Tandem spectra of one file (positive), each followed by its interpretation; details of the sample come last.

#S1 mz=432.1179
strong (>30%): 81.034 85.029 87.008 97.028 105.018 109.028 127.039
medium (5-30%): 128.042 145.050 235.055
By mass alone: 127.039 C6H7O3+, 109.028 C6H5O2+, 105.018 C3H5O4+, 97.028 C5H5O2+, 87.008 C3H3O3+, 85.029 C4H5O2+, 81.034 C5H5O+. Eluted at 10.1 min.

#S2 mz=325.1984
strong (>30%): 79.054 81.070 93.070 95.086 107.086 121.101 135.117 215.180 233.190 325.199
By mass alone: 135.117 C10H15+, 121.101 C9H13+, 107.086 C8H11+, 95.086 C7H11+, 93.070 C7H9+, 81.070 C6H9+, 79.054 C6H7+. Eluted at 11.1 min.

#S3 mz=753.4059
strong (>30%): 157.101 [C12H13+] 253.195 [C19H25+]
medium (5-30%): 85.029 [C4H5O2+] 109.065 [C7H9O+] 121.101 [C9H13+] 133.101 [C10H13+] 147.117 [C11H15+] 159.117 [C12H15+] 447.238 [C25H35O7+] 591.353 [C33H51O9+]
C39H61O14+; most likely C39H60O14 as [M+H]+. No structure assigned. Class: Steroids and steroid derivatives. Eluted at 10.1 min.

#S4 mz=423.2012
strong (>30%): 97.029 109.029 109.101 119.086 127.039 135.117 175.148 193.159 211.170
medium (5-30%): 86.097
By mass alone: 135.117 C10H15+, 127.039 C6H7O3+, 119.086 C9H11+, 109.101 C8H13+, 109.029 C6H5O2+, 97.029 C5H5O2+, 86.097 C5H12N+. Eluted at 9.8 min.

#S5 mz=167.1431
strong (>30%): 79.055 [C6H7+ (C5H12O lost)] 81.070 [C6H9+ (C5H10O lost)] 84.960 85.065 [C5H9O+ (C6H10 lost)] 93.070 [C7H9+ (C4H10O lost)] 95.086 [C7H11+ (C4H8O lost)] 102.970 120.981
medium (5-30%): 121.101 [C9H13+ (C2H6O lost)] 167.143 [precursor]
C11H19O+; most likely C11H18O as [M+H]+. No structure assigned. Eluted at 10.7 min.
Ranked candidates for C11H18O [M+H]+: 2,4-Undecadienal, CCCCCCC=CC=CC=O (7%) | cyclobutyl(cyclohexyl)methanone, O=C(C1CCCCC1)C1CCC1 (6%) | 2,6-dimethylnona-6,8-dien-4-one, C=CC=C(C)CC(=O)CC(C)C (3%) | not listed (84%)

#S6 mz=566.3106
strong (>30%): 105.070 [C8H9+] 119.086 [C9H11+] 121.101 [C9H13+] 143.086 [C11H11+] 145.101 [C11H13+] 157.101 [C12H13+] 167.107 [C10H15O2+] 169.101 [C13H13+] 209.133 [C16H17+] 233.154 [C15H21O2+]
Ion formula probably C26H49NO10P+. Another ion of the same compound would help confirm this. Eluted at 10.2 min.

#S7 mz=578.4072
strong (>30%): 578.406 [precursor]
medium (5-30%): 70.065 [C4H8N+] 147.117 [C11H15+] 161.133 [C12H17+] 163.039 [C9H7O3+] 255.211 [C19H27+] 560.395 [C33H54NO6+ (H2O lost)]
weak (<5%): 85.029 [C4H5O2+] 126.128 [C8H16N+] 159.117 [C12H15+]
[M+H]+ of C33H55NO7; a weak lead is CC1CCC2(NC1)OC1CC3C4CCC5CC(OC6OC(CO)C(O)C(O)C6O)CCC5(C)C4CCC3(C)C1C2C or something close to it. Eluted at 10.3 min.
Ranked candidates for C33H55NO7 [M+H]+: CC1CCC2(NC1)OC1CC3C4CCC5CC(OC6OC(CO)C(O)C(O)C6O)CCC5(C)C4CCC3(C)C1C2C (50%) | not listed (50%)

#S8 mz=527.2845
strong (>30%): 291.195 [C18H27O3+] 483.260 [C25H39O9+ (C2H4O lost)] 509.233
medium (5-30%): 81.034 [C5H5O+] 81.070 [C6H9+] 97.028 [C5H5O2+] 107.086 [C8H11+] 223.133 [C13H19O3+] 273.184 [C18H25O2+] 365.232 [C21H33O5+]
Ion formula C27H43O10+; adduct and structure open. This scan alone may not settle the call. Eluted at 10.1 min.

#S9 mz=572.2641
strong (>30%): 76.022 [C2H6NS+] 162.022 [C5H8NO3S+] 179.049 265.180 [C16H25O3+]
medium (5-30%): 84.045 [C4H6NO+] 116.017 [C4H6NOS+] 144.011 [C5H6NO2S+] 233.059 247.169 [C16H23O2+] 308.090 [C10H18N3O6S+]
C26H42N3O9S+; most likely C26H41N3O9S as [M+H]+. No structure assigned. Class: Carboxylic acids and derivatives. Eluted at 9.7 min.

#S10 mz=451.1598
strong (>30%): 97.065 [C6H9O+] 163.039 [C9H7O3+] 215.070 [C13H11O3+] 259.096 [C15H15O4+]
medium (5-30%): 79.054 [C6H7+] 161.023 [C9H5O3+] 173.023
weak (<5%): 159.044 [C10H7O2+] 207.029 [C10H7O5+] 447.347
Ion formula probably C22H27O10+. Eluted at 10.4 min.

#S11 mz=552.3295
strong (>30%): 184.073 [C5H15NO4P+]
medium (5-30%): 86.097 [C5H12N+] 104.107 [C5H14NO+] 125.000 [C2H6O4P+]
weak (<5%): 259.096 303.050 304.053 452.241 534.319 552.331 [precursor]
A weak lead: LPC 18:2;O2, C26H50NO9P, [M+H]+. Eluted at 9.8 min.

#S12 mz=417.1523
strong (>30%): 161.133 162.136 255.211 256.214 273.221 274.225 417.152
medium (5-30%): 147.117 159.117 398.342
By mass alone: 161.133 C12H17+, 159.117 C12H15+, 147.117 C11H15+. Eluted at 10.0 min.

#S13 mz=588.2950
strong (>30%): 76.022 [C2H6NS+] 162.022 [C5H8NO3S+] 179.049
medium (5-30%): 85.065 [C5H9O+] 116.017 [C4H6NOS+] 130.050 [C5H8NO3+] 233.059 263.200 [C17H27O2+] 308.091 459.253 [C22H39N2O6S+]
Ion formula probably C27H46N3O9S+. Class: Carboxylic acids and derivatives. Eluted at 10.0 min.

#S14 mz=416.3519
strong (>30%): 161.133 [C12H17+] 416.353 [precursor]
medium (5-30%): 147.117 [C11H15+] 159.117 [C12H15+] 162.136 255.211 [C19H27+] 256.214 273.221 [C19H29O+] 274.224 398.342 [C27H44NO+ (H2O lost)]
Likely Tomatidine, CC1CCC2(NC1)OC1CC3C4CCC5CC(O)CCC5(C)C4CCC3(C)C1C2C (C27H45NO2, [M+H]+). Class: Steroids and steroid derivatives. Eluted at 9.9 min.
Ranked candidates for C27H45NO2 [M+H]+: Tomatidine, CC1CCC2(NC1)OC1CC3C4CCC5CC(O)CCC5(C)C4CCC3(C)C1C2C (86%) | not listed (14%)

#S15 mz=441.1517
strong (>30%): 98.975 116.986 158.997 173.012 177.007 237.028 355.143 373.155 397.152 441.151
Ion formula probably C19H30KO9+. Another ion of the same compound would help confirm this. Some main peaks are unassigned, so the spectrum may be mixed. Eluted at 10.8 min.

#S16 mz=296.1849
strong (>30%): 121.065 [C8H9O+] 250.144 [C14H20NO3+ (C2H6O lost)] 278.175 [C16H24NO3+ (H2O lost)] 296.185 [precursor]
medium (5-30%): 91.054 [C7H7+] 93.070 [C7H9+] 122.060 136.076 193.017 232.134 [C14H18NO2+ (C2H8O2 lost)]
Ion formula probably C16H26NO4+. This spectrum alone may not be enough to confirm it. Eluted at 10.3 min.

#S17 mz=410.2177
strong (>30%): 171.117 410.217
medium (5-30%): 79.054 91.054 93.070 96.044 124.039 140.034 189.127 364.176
Precursor loses C2H6O to 364.176. Tentative formulas, best first: C21H32NO7+ (score 0.86, explains 96%). Assuming C21H32NO7+: fragment formulas: 364.176 C19H26NO6+, 189.127 C13H17O+, 171.117 C13H15+, 93.070 C7H9+, 91.054 C7H7+, 79.054 C6H7+. Eluted at 10.2 min.

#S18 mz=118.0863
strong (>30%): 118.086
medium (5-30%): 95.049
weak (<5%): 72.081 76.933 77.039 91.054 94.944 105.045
Ion formula probably C5H12NO2+. This spectrum alone may not be enough to confirm it. Eluted at 10.9 min.

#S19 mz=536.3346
strong (>30%): 184.074 [C5H15NO4P+]
medium (5-30%): 86.097 [C5H12N+] 125.000 [C2H6O4P+]
weak (<5%): 104.107 518.325
C26H51NO8P+; most likely C26H50NO8P as [M+H]+. No structure assigned. Class: Glycerophospholipids. Eluted at 10.3 min.

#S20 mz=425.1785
strong (>30%): 289.053 [C9H14NaO9+] 425.179 [precursor]
medium (5-30%): 81.070 [C6H9+] 245.064 [C8H14NaO7+] 287.037 [C9H12NaO9+] 381.189 [C18H30NaO7+ (CO2 lost)]
weak (<5%): 95.086 [C7H11+] 227.053 [C8H12NaO6+] 243.048 [C8H12NaO7+] 339.179 [C16H28NaO6+ (C3H2O3 lost)]
[M+Na]+ of C19H30O9; a weak lead is C=CC(C)(CCC=C(C)C)OC1OC(COC(=O)CC(=O)O)C(O)C(O)C1O or something close to it. Eluted at 11.0 min.
Ranked candidates for C19H30O9 [M+Na]+: C=CC(C)(CCC=C(C)C)OC1OC(COC(=O)CC(=O)O)C(O)C(O)C1O (40%) | CC(C)=CCCC(C)=CCOC1OC(COC(=O)CC(=O)O)C(O)C(O)C1O (19%) | not listed (41%)

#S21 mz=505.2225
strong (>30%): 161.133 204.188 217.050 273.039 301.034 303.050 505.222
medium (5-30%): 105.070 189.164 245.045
Tentative formulas, best first: C30H33O7+ (score 0.75, explains 100%). If right, neutral C30H32O7, [M+H]+. Assuming C30H33O7+: main product ions: 303.050 C15H11O7+, 301.034 C15H9O7+, 273.039 C14H9O6+, 245.045 C13H9O5+, 217.050 C12H9O4+, 189.164 C14H21+, 161.133 C12H17+, 105.070 C8H9+. Eluted at 10.6 min.

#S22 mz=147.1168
strong (>30%): 105.070 [C8H9+ (C3H6 lost)] 119.086 [C9H11+ (C2H4 lost)] 123.964 147.117 [precursor]
medium (5-30%): 91.054 [C7H7+ (C4H8 lost)] 105.954 119.049
weak (<5%): 107.086 117.070 [C9H9+ (C2H6 lost)] 145.101
Ion formula probably C11H15+. Eluted at 10.5 min.

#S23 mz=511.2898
strong (>30%): 81.034 [C5H5O+] 81.070 [C6H9+] 91.054 [C7H7+] 93.070 [C7H9+] 97.028 [C5H5O2+] 105.070 [C8H9+] 119.086 [C9H11+] 133.101 [C10H13+] 275.200 [C18H27O2+] 349.238 [C21H33O4+]
Ion formula probably C27H43O9+. Eluted at 9.8 min.

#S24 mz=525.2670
strong (>30%): 289.053 [C9H14NaO9+] 525.265 [precursor]
medium (5-30%): 163.039 [C9H7O3+] 245.063 [C8H14NaO7+] 259.167 [C15H24NaO2+] 287.037 [C9H12NaO9+] 481.242 507.219
weak (<5%): 203.052 [C6H12NaO6+] 363.216 [C21H31O5+]
Ion formula probably C25H42NaO10+. Eluted at 9.7 min.

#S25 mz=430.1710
strong (>30%): 85.029 [C4H5O2+] 97.029 [C5H5O2+] 105.018 [C3H5O4+] 109.029 [C6H5O2+] 127.039 [C6H7O3+] 145.050 [C6H9O4+] 159.029 [C6H7O5+]
medium (5-30%): 81.034 [C5H5O+] 87.008 [C3H3O3+] 99.044 [C5H7O2+]
[M+NH4]+ of C19H24O10; a weak lead is C=CCc1ccc(OC2OC(COC(=O)CC(=O)O)C(O)C(O)C2O)c(OC)c1 or something close to it. Eluted at 10.1 min.
Ranked candidates for C19H24O10 [M+NH4]+: C=CCc1ccc(OC2OC(COC(=O)CC(=O)O)C(O)C(O)C2O)c(OC)c1 (26%) | not listed (74%)

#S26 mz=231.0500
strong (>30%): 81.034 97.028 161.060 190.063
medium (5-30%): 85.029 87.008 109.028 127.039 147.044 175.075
Ion formula probably C9H11O7+. Eluted at 10.1 min.

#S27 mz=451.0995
strong (>30%): 97.065 [C6H9O+] 98.975 163.039 [C9H7O3+] 215.070 [C13H11O3+] 219.018 237.029 259.096 [C15H15O4+] 383.101 451.101 [precursor]
medium (5-30%): 173.024
C19H24KO10+; most likely C19H24O10 as [M+K]+. No structure assigned. Another ion of the same compound would help confirm this. Eluted at 10.1 min.

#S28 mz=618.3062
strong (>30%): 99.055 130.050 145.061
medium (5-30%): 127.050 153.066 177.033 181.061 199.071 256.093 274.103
By mass alone: 153.066 C7H9N2O2+, 145.061 C5H9N2O3+, 130.050 C5H8NO3+, 127.050 C5H7N2O2+, 99.055 C4H7N2O+. Tentative formulas, best first: C28H48N3O10S+ (score 0.08, explains 100%). Eluted at 9.7 min.

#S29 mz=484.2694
strong (>30%): 105.070 [C8H9+] 119.086 [C9H11+] 133.101 [C10H13+] 143.086 [C11H11+] 145.101 [C11H13+] 157.101 [C12H13+] 171.117 [C13H15+] 178.050 [C9H8NO3+] 199.148 [C15H19+] 252.086 [C12H14NO5+]
C28H38NO6+; most likely C28H37NO6 as [M+H]+. No structure assigned. Eluted at 10.4 min.

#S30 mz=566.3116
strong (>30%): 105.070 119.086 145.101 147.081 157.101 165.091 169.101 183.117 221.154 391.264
Tentative formulas, best first: C33H44NO7+ (score 0.79, explains 100%); C28H49NNaO7S+ (score 0.08, explains 100%). Assuming C33H44NO7+: fragment formulas: 391.264 C27H35O2+, 221.154 C14H21O2+, 183.117 C14H15+, 169.101 C13H13+, 165.091 C10H13O2+, 157.101 C12H13+, 147.081 C10H11O+, 145.101 C11H13+, 119.086 C9H11+, 105.070 C8H9+. Eluted at 11.1 min.

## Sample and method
Sample origin: Solanum lycopersicum
Acquired on: Q Exactive
Sample metadata: method: Scherzo column, positive ESI, Q Exactive; material: Leaves; extract: methanol-water (1:1)
Dataset: Tomato Endophyte Positive Mode
MassIVE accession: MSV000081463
